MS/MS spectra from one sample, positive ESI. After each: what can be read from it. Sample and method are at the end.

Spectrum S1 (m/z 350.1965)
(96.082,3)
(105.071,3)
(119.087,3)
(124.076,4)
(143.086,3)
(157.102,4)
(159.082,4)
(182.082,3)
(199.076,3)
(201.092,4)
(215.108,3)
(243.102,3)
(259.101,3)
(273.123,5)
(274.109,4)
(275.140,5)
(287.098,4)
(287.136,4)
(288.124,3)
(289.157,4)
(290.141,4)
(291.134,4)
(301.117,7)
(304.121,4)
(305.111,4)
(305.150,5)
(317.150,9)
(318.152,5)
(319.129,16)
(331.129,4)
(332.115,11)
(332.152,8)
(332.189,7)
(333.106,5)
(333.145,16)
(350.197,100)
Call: Best ion formula, uncertain: C19H28NO5+. A better scan would help confirm this. Retention 4.1 min.

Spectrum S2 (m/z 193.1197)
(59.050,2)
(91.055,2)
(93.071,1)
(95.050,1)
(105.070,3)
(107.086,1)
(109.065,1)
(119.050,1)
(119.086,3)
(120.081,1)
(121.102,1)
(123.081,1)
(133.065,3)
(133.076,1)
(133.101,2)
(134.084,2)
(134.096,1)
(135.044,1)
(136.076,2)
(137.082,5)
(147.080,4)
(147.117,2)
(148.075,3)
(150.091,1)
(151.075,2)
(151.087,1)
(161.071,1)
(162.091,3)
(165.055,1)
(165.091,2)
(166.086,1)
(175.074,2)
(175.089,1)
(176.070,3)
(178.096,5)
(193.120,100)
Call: Best ion formula, uncertain: C8H13N6+. This spectrum alone may not be enough to confirm it. Retention 4.1 min.

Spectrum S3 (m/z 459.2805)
(70.066,3)
(72.082,4)
(84.045,3)
(86.097,9)
(87.045,8) (C4H7O2+)
(89.060,100) (C4H9O2+)
(90.064,3)
(111.044,3)
(133.086,47)
(177.113,11) (C8H17O4+)
Call: [M+H]+ of C20H42O11, probably decaethylene glycol, OCCOCCOCCOCCOCCOCCOCCOCCOCCOCCO. Likely class: Organooxygen compounds. Retention 4.1 min.
Possible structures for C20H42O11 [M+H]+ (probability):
decaethylene glycol, OCCOCCOCCOCCOCCOCCOCCOCCOCCOCCO (87%)
other (13%)

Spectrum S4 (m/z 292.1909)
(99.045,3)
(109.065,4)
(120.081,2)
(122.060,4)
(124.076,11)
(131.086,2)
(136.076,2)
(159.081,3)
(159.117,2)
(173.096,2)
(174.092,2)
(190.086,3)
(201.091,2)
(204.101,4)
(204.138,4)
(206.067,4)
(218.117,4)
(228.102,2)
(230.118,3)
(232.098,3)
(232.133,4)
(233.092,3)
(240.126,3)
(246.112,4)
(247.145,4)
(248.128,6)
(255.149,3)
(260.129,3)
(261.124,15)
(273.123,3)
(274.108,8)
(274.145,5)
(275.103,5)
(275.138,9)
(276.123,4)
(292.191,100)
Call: Composition C17H26NO3+; not identified further. This ion alone may not settle the call. Retention 4.1 min.

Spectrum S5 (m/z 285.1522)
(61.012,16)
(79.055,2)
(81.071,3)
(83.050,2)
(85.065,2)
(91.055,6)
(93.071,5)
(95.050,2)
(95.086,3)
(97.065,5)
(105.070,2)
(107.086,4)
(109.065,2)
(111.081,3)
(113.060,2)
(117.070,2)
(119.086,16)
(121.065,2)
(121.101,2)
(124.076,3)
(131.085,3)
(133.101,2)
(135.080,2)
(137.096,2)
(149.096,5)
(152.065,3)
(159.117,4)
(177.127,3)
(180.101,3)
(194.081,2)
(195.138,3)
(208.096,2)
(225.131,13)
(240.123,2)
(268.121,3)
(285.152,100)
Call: Mass differences fit C2H4O2 to 225.131. Small ions: 119.086 C9H11+, 111.081 C7H11O+, 109.065 C7H9O+, 107.086 C8H11+, 105.070 C8H9+, 97.065 C6H9O+, 95.086 C7H11+, 95.050 C6H7O+, 93.071 C7H9+, 91.055 C7H7+, 85.065 C5H9O+, 83.050 C5H7O+, 81.071 C6H9+, 79.055 C6H7+. Possible markers: 91.055 (benzyl or tropylium). Retention 4.1 min.

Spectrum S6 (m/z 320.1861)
(81.071,2) (C6H9+)
(95.050,2) (C6H7O+)
(105.071,2) (C8H9+)
(107.086,2) (C8H11+)
(110.061,2)
(120.058,1) (C8H8O+•)
(122.060,3)
(123.081,2)
(124.077,2)
(136.076,2)
(143.086,2) (C11H11+)
(145.102,1) (C11H13+)
(157.102,2) (C12H13+)
(159.081,2) (C11H11O+)
(173.097,2) (C12H13O+)
(185.096,2) (C13H13O+)
(187.112,2) (C13H15O+)
(201.092,2) (C13H13O2+)
(216.104,2) (C13H14NO2+)
(233.131,3)
(259.144,2)
(260.130,2) (C15H18NO3+)
(261.125,4)
(274.110,2)
(275.100,2)
(275.138,3)
(277.154,2)
(279.133,2)
(289.120,7)
(302.106,2)
(302.144,2)
(302.177,3) (C18H24NO3+)
(303.096,2)
(303.134,8)
(303.171,2)
(320.187,100) (C18H26NO4+ precursor)
Call: Best ion formula, uncertain: C18H26NO4+. A better scan would help confirm this. Retention 4.1 min.

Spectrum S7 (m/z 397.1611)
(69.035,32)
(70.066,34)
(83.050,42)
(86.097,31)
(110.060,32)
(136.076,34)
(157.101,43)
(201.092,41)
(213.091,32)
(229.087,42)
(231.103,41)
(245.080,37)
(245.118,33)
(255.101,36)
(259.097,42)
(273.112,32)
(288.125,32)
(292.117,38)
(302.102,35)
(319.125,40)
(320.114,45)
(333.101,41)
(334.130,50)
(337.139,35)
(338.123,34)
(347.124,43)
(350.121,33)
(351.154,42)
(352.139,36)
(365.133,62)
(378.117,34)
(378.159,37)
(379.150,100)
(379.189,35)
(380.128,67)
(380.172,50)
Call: Reads as metal adduct ion. Retention 4.1 min.

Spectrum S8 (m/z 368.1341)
(83.050,22) (C5H7O+)
(109.065,26) (C7H9O+)
(120.081,21) (C8H10N+)
(124.076,21) (C7H10NO+)
(138.055,22) (C7H8NO2+)
(141.055,20) (C7H9O3+)
(147.081,20) (C10H11O+)
(152.071,25) (C8H10NO2+)
(164.071,28) (C9H10NO2+)
(173.096,24) (C12H13O+)
(177.092,20) (C11H13O2+)
(189.091,23) (C12H13O2+)
(203.071,21) (C12H11O3+)
(204.175,26)
(217.086,26) (C13H13O3+)
(248.092,21) (C13H14NO4+)
(260.201,20)
(290.105,28) (C15H16NO5+)
(304.119,26) (C16H18NO5+)
(305.104,22) (C16H17O6+)
(308.113,25) (C15H18NO6+)
(322.129,36) (C16H20NO6+)
(322.165,20)
(323.121,25)
(332.115,28) (C17H18NO6+)
(335.124,43)
(336.109,28) (C16H18NO7+)
(337.141,24)
(349.139,43)
(349.177,22)
(350.121,78)
(350.160,41)
(350.232,100)
(351.115,26)
(351.156,41)
(368.136,37) (C17H22NO8+ precursor)
Call: Composition C17H22NO8+; not identified further. A better scan would help confirm this. Retention 4.1 min.

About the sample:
Listed for the study as a whole: Synechococcus, environmental samples
Instrument: Q Exactive
Method: Pos mode, MS2
Material: marine DOM
Study: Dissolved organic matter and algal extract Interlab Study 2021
